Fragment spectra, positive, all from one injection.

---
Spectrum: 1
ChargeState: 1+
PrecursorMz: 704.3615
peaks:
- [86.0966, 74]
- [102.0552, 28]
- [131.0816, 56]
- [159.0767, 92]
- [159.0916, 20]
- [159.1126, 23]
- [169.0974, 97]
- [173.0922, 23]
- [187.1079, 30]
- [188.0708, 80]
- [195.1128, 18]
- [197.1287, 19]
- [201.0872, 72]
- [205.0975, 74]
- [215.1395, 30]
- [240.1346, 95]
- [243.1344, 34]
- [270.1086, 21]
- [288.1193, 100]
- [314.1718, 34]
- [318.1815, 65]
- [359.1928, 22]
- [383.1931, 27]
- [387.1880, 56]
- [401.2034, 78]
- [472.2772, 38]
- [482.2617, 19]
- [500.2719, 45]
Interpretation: Likely formula C33H49N7O10 ([M+H]+, ion C33H50N7O10+). Observed at 145 s.
Peak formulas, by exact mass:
  500.2719 = C22H38N5O8+
  482.2617 = C22H36N5O7+
  472.2772 = C21H38N5O7+
  401.2034 = C17H29N4O7+
  318.1815 = C17H24N3O3+
  288.1193 = C11H18N3O6+
  270.1086 = C11H16N3O5+
  243.1344 = C11H19N2O4+
  240.1346 = C11H18N3O3+
  215.1395 = C10H19N2O3+
  205.0975 = C11H13N2O2+
  201.0872 = C8H13N2O4+
  197.1287 = C10H17N2O2+
  195.1128 = C10H15N2O2+
  188.0708 = C11H10NO2+
  187.1079 = C8H15N2O3+
  173.0922 = C7H13N2O3+
  169.0974 = C8H13N2O2+
  159.1126 = C7H15N2O2+
  159.0916 = C10H11N2+
  159.0767 = C6H11N2O3+
  131.0816 = C5H11N2O2+
  102.0552 = C4H8NO2+
  86.0966 = C5H12N+

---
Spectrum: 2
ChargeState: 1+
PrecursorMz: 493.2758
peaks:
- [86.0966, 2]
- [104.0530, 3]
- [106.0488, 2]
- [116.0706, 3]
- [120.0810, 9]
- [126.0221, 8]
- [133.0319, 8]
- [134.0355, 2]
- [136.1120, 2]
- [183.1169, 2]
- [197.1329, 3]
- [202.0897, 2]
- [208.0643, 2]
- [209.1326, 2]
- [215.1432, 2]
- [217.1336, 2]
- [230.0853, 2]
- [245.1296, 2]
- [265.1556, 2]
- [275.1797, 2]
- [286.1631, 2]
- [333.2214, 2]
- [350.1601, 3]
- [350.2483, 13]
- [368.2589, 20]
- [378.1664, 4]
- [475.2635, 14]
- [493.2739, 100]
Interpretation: Small ions: 136.1120 C9H14N+, 120.0810 C8H10N+, 116.0706 C5H10NO2+, 86.0966 C5H12N+. Possible markers: 120.0810 (phenylalanine immonium). Candidate ion formulas, none certain: C26H41N2O5S+ 0.19. Observed at 147 s.

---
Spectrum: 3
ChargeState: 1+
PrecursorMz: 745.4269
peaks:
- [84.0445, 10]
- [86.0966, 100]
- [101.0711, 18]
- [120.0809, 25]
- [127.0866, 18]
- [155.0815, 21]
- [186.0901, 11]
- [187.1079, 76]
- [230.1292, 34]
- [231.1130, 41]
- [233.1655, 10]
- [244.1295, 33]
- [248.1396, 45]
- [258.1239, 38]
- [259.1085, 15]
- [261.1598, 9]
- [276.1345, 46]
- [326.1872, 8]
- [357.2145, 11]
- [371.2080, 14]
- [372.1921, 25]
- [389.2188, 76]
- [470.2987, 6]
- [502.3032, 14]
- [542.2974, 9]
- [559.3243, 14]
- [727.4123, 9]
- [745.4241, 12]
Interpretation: Ion formula probably C36H57N8O9+. Observed at 150 s.
Peak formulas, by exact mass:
  745.4241 = C36H57N8O9+ (precursor)
  727.4123 = C36H55N8O8+
  559.3243 = C28H43N6O6+
  542.2974 = C28H40N5O6+
  470.2987 = C22H40N5O6+
  326.1872 = C19H24N3O2+
  276.1345 = C14H18N3O3+
  261.1598 = C15H21N2O2+
  259.1085 = C14H15N2O3+
  258.1239 = C14H16N3O2+
  248.1396 = C13H18N3O2+
  244.1295 = C10H18N3O4+
  233.1655 = C14H21N2O+
  231.1130 = C13H15N2O2+
  230.1292 = C13H16N3O+
  187.1079 = C8H15N2O3+
  186.0901 = C10H10N4+•
  155.0815 = C7H11N2O2+
  127.0866 = C6H11N2O+
  120.0809 = C8H10N+
  101.0711 = C4H9N2O+
  86.0966 = C5H12N+
  84.0445 = C4H6NO+

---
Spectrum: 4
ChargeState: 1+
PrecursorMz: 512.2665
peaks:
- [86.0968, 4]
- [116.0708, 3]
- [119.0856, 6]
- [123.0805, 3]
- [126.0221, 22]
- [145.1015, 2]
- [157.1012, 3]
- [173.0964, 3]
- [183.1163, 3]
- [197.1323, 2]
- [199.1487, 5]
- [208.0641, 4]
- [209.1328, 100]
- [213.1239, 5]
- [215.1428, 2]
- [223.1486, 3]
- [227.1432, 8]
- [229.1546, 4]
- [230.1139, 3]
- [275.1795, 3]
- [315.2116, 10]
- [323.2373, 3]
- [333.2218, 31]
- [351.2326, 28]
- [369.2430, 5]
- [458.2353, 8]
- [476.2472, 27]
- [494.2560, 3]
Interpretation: Likely formula C26H41NO7S ([M+H]+, ion C26H42NO7S+). Class: Steroids and steroid derivatives. Observed at 150 s.
Peak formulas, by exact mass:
  476.2472 = C26H38NO5S+
  458.2353 = C26H36NO4S+
  369.2430 = C24H33O3+
  351.2326 = C24H31O2+
  333.2218 = C24H29O+
  315.2116 = C24H27+
  227.1432 = C16H19O+
  209.1328 = C16H17+
  208.0641 = C7H14NO4S+
  199.1487 = C15H19+
  126.0221 = C2H8NO3S+
  119.0856 = C9H11+
  86.0968 = C5H12N+
Possible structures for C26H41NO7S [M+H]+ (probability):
  CC(CCC(=O)NCCS(=O)(=O)O)C1CCC2C3C(O)CC4=CC(=O)CCC4(C)C3CC(O)C12C (in silico) (0.11)
  none of these (0.89)

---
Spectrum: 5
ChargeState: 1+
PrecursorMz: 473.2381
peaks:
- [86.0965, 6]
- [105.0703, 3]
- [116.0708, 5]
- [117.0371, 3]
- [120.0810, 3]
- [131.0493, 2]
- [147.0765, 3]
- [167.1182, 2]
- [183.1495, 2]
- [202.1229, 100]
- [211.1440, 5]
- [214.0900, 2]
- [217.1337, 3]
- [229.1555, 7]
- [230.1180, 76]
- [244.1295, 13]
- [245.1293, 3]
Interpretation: Small ions: 116.0708 C5H10NO2+, 86.0965 C5H12N+. Observed at 157 s.

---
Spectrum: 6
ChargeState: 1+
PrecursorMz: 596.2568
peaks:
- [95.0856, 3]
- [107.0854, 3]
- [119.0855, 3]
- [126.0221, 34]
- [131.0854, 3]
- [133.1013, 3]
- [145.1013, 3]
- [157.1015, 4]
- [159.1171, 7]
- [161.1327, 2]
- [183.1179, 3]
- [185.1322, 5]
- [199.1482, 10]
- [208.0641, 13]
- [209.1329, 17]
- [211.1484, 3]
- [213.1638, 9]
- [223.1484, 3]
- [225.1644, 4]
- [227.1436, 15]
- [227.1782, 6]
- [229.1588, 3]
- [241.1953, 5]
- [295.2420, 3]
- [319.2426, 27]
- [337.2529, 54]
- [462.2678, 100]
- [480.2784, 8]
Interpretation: Ion formula C26H46NO10S2+; adduct and structure open. Class: Steroids and steroid derivatives. Observed at 164 s.
Peak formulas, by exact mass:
  337.2529 = C24H33O+
  319.2426 = C24H31+
  241.1953 = C18H25+
  227.1436 = C16H19O+
  225.1644 = C17H21+
  213.1638 = C16H21+
  209.1329 = C16H17+
  208.0641 = C7H14NO4S+
  199.1482 = C15H19+
  185.1322 = C14H17+
  159.1171 = C12H15+
  157.1015 = C12H13+
  126.0221 = C2H8NO3S+

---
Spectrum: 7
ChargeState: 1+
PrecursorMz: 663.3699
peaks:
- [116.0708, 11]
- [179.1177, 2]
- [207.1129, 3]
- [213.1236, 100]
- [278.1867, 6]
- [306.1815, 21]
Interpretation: Small ions: 116.0708 C5H10NO2+. Candidate ion formulas, none certain: C31H55N2O13+ 0.09. Observed at 165 s.

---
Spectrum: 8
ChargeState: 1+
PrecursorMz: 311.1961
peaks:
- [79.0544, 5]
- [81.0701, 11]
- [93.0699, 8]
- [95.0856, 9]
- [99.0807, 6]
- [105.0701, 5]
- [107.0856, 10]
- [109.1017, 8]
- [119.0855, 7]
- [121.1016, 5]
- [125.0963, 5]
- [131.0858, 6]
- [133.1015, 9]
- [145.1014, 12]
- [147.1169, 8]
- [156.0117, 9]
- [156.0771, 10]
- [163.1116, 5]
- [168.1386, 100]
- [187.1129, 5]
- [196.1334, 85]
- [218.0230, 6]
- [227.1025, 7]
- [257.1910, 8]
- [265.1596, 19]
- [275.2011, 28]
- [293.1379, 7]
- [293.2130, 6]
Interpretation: Ion formula probably C16H27N2O4+. This spectrum alone may not be enough to confirm it. Observed at 171 s.
Peak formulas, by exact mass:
  227.1025 = C10H15N2O4+
  196.1334 = C11H18NO2+
  187.1129 = C13H15O+
  168.1386 = C10H18NO+
  163.1116 = C11H15O+
  147.1169 = C11H15+
  145.1014 = C11H13+
  133.1015 = C10H13+
  131.0858 = C10H11+
  125.0963 = C8H13O+
  121.1016 = C9H13+
  119.0855 = C9H11+
  109.1017 = C8H13+
  107.0856 = C8H11+
  105.0701 = C8H9+
  99.0807 = C6H11O+
  95.0856 = C7H11+
  93.0699 = C7H9+
  81.0701 = C6H9+
  79.0544 = C6H7+

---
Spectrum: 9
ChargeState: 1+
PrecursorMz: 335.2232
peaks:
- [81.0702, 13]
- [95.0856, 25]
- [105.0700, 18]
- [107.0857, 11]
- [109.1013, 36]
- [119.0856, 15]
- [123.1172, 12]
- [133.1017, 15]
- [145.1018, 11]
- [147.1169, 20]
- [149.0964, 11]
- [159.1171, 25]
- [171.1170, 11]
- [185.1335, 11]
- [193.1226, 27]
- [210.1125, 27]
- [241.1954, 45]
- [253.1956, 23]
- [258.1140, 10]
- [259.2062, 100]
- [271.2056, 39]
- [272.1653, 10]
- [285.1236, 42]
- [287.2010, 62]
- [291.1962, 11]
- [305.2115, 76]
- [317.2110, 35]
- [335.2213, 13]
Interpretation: Likely formula C20H30O4 ([M+H]+, ion C20H31O4+). Observed at 175 s.
Peak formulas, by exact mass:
  335.2213 = C20H31O4+ (precursor)
  317.2110 = C20H29O3+
  305.2115 = C19H29O3+
  291.1962 = C18H27O3+
  287.2010 = C19H27O2+
  271.2056 = C19H27O+
  259.2062 = C18H27O+
  253.1956 = C19H25+
  241.1954 = C18H25+
  193.1226 = C12H17O2+
  185.1335 = C14H17+
  171.1170 = C13H15+
  159.1171 = C12H15+
  149.0964 = C10H13O+
  147.1169 = C11H15+
  145.1018 = C11H13+
  133.1017 = C10H13+
  123.1172 = C9H15+
  119.0856 = C9H11+
  109.1013 = C8H13+
  107.0857 = C8H11+
  105.0700 = C8H9+
  95.0856 = C7H11+
  81.0702 = C6H9+

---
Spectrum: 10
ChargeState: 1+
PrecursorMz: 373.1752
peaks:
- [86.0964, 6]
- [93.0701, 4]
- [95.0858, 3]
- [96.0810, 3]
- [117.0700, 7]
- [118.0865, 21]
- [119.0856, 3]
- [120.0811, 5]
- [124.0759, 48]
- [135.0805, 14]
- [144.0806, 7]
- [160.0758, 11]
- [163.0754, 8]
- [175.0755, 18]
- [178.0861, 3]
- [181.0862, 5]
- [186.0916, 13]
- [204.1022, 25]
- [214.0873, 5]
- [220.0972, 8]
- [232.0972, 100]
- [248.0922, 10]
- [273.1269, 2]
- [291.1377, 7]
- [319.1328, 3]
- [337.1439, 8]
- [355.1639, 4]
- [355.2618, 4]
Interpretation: Small ions: 144.0806 C10H10N+, 124.0759 C7H10NO+, 118.0865 C5H12NO2+, 117.0700 C9H9+, 86.0964 C5H12N+. Candidate ion formulas, none certain: C20H25N2O5+ 0.49. Observed at 176 s.

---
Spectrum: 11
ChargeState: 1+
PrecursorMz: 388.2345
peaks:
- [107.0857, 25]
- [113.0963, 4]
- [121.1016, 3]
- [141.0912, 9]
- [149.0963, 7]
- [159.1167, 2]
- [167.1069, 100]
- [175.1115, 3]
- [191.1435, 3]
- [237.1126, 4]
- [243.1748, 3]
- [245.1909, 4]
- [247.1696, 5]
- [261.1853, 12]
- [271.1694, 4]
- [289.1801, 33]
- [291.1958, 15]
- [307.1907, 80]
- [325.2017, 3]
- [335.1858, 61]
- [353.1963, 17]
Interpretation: Likely formula C19H30O7 ([M+NH4]+, ion C19H34NO7+). Observed at 181 s.
Peak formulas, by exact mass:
  353.1963 = C19H29O6+
  335.1858 = C19H27O5+
  307.1907 = C18H27O4+
  291.1958 = C18H27O3+
  289.1801 = C18H25O3+
  271.1694 = C18H23O2+
  261.1853 = C17H25O2+
  247.1696 = C16H23O2+
  167.1069 = C10H15O2+
  149.0963 = C10H13O+
  141.0912 = C8H13O2+
  107.0857 = C8H11+

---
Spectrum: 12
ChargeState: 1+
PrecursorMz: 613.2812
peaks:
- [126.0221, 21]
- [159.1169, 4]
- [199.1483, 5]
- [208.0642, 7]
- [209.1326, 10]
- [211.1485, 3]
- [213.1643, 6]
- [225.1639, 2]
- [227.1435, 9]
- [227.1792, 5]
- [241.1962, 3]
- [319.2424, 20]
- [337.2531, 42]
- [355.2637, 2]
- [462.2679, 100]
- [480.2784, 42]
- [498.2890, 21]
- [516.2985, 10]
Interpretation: Ion formula C26H49N2O10S2+; adduct and structure open. Observed at 181 s.

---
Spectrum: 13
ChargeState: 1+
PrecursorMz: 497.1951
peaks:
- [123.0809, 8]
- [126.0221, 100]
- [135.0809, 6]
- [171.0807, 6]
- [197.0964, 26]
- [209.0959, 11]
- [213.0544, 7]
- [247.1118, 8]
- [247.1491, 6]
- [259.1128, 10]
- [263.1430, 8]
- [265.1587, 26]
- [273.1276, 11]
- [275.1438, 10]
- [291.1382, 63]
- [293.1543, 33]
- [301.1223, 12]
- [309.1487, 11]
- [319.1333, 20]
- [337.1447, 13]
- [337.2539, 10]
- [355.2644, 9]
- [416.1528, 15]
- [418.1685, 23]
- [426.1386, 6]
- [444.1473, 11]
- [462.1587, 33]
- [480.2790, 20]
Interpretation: Likely formula C23H29NO8S ([M+NH4]+, ion C23H33N2O8S+). Observed at 184 s.
Peak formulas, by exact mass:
  462.1587 = C23H28NO7S+
  444.1473 = C23H26NO6S+
  426.1386 = C23H24NO5S+
  418.1685 = C22H28NO5S+
  416.1528 = C22H26NO5S+
  247.1491 = C19H19+
  171.0807 = C12H11O+
  135.0809 = C9H11O+
  126.0221 = C2H8NO3S+
  123.0809 = C8H11O+

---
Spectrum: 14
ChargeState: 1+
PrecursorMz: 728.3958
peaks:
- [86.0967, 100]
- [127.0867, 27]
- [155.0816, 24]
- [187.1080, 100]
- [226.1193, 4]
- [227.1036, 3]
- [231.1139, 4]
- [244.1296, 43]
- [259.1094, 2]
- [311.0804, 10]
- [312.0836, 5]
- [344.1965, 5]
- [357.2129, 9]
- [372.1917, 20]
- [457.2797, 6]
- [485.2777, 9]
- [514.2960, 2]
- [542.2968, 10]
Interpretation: Small ions: 155.0816 C7H11N2O2+, 127.0867 C6H11N2O+, 86.0967 C5H12N+. Possible markers: 86.0967 (leucine or isoleucine immonium). Observed at 186 s.

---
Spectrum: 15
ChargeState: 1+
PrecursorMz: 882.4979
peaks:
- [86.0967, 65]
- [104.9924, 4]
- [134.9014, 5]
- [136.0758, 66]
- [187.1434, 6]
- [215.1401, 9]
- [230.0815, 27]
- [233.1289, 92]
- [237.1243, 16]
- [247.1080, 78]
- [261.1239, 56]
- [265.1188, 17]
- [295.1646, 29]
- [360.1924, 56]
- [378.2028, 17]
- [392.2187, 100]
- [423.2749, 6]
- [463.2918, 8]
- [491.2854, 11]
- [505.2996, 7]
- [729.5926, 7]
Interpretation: Small ions: 136.0758 C8H10NO+, 86.0967 C5H12N+. Possible markers: 136.0758 (tyrosine immonium), 86.0967 (leucine or isoleucine immonium). Observed at 186 s.

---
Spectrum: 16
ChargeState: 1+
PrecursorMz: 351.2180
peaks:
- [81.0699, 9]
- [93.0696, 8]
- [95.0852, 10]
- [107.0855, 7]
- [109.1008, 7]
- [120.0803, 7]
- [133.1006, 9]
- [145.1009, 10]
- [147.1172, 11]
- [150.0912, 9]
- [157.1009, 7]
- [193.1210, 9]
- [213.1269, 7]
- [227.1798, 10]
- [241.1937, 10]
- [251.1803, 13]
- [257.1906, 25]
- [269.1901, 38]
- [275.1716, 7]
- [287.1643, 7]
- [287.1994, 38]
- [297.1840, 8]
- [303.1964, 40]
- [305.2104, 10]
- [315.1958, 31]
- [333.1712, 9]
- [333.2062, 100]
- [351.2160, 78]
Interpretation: Likely formula C20H30O5 ([M+H]+, ion C20H31O5+). Observed at 195 s.
Peak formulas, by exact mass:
  351.2160 = C20H31O5+ (precursor)
  333.2062 = C20H29O4+
  315.1958 = C20H27O3+
  305.2104 = C19H29O3+
  303.1964 = C19H27O3+
  297.1840 = C20H25O2+
  287.1643 = C18H23O3+
  269.1901 = C19H25O+
  257.1906 = C18H25O+
  251.1803 = C19H23+
  227.1798 = C17H23+
  157.1009 = C12H13+
  147.1172 = C11H15+
  145.1009 = C11H13+
  133.1006 = C10H13+
  109.1008 = C8H13+
  107.0855 = C8H11+
  95.0852 = C7H11+
  93.0696 = C7H9+
  81.0699 = C6H9+

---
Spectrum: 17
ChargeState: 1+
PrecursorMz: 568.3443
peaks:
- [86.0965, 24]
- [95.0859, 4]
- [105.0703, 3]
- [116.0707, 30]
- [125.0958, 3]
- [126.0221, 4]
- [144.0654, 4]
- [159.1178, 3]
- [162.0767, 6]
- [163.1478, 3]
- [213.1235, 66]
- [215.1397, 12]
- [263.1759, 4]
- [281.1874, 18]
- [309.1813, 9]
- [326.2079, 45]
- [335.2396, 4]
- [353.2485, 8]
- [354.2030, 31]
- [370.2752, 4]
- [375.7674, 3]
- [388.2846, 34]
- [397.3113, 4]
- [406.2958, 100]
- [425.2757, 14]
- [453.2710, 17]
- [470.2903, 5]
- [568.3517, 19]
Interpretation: Small ions: 116.0707 C5H10NO2+, 86.0965 C5H12N+. Observed at 198 s.

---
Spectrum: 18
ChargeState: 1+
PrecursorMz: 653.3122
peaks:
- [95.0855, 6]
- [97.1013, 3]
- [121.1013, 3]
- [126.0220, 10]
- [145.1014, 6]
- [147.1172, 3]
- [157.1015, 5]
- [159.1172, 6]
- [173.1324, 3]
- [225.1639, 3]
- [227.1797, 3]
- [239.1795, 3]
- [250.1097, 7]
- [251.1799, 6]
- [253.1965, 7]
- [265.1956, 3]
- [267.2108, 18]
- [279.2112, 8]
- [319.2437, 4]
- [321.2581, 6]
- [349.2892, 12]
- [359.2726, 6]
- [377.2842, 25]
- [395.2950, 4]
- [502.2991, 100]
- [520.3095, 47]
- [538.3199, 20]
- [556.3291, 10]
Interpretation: Small ions: 159.1172 C12H15+, 145.1014 C11H13+, 95.0855 C7H11+. Observed at 202 s.

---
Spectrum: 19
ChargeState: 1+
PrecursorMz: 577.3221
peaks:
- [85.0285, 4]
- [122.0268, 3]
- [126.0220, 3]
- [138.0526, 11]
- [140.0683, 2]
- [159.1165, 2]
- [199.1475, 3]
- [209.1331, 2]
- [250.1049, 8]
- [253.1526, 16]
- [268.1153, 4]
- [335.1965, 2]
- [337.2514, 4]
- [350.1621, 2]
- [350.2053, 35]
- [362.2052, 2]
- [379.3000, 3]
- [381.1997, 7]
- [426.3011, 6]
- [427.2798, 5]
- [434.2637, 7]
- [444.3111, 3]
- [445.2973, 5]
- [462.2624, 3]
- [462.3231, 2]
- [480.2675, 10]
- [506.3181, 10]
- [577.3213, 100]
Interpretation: Small ions: 159.1165 C12H15+, 85.0285 C4H5O2+. Observed at 205 s.

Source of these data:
Species: Mus musculus
Instrument: Q Exactive
Sample: material: feces
Dataset: IHCair BSH mouse fecal QE
Accession: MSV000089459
